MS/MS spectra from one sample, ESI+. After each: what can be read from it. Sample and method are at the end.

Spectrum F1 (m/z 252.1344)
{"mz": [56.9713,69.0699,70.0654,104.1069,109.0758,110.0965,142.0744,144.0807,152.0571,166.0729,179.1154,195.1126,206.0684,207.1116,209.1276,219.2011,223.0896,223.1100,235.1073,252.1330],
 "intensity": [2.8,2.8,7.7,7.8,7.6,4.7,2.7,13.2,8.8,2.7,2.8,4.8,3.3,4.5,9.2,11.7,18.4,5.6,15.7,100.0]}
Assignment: Losses from the precursor: NH3 to 235.1073. By mass alone: 144.0807 C10H10N+, 110.0965 C7H12N+, 109.0758 C6H9N2+, 104.1069 C5H14NO+, 70.0654 C4H8N+, 69.0699 C5H9+. Formula: undetermined. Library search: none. tR 187 s.

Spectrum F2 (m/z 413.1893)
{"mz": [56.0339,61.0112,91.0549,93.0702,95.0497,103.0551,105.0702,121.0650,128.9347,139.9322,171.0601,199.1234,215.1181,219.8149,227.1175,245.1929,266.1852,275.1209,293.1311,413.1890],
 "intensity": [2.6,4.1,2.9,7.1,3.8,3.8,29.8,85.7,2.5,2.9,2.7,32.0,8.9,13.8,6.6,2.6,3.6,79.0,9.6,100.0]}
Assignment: Ion formula probably C23H29N2O3S+. Confidence 0.79. tR 187 s.
Peak assignments: 413.1890 C23H29N2O3S+ (precursor); 275.1209 C15H19N2OS+; 227.1175 C14H15N2O+; 215.1181 C13H15N2O+; 199.1234 C13H15N2+; 121.0650 C8H9O+; 105.0702 C8H9+; 103.0551 C8H7+; 95.0497 C6H7O+; 93.0702 C7H9+; 61.0112 C2H5S+

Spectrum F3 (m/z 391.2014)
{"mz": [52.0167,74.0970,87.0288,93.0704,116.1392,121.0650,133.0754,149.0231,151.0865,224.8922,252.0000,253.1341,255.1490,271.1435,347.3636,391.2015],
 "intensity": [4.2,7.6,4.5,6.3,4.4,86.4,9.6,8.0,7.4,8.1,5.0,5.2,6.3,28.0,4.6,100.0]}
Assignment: C24H27N2O3+; most likely C24H26N2O3 as [M+H]+. No structure assigned. Confidence 0.72. tR 190 s.
Peak assignments: 391.2015 C24H27N2O3+ (precursor); 271.1435 C16H19N2O2+; 255.1490 C16H19N2O+; 253.1341 C16H17N2O+; 151.0865 C8H11N2O+; 149.0231 C8H5O3+; 133.0754 C8H9N2+; 121.0650 C8H9O+; 93.0704 C7H9+; 74.0970 C4H12N+

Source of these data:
Species: Escherichia coli
Instrument: Q Exactive HF
Preparation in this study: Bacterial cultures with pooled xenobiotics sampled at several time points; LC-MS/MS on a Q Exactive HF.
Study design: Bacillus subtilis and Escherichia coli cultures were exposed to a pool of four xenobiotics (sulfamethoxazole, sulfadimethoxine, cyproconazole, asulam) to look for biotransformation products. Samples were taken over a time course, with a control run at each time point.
Run details: method: Q Exactive HF; time: time point 9
Study: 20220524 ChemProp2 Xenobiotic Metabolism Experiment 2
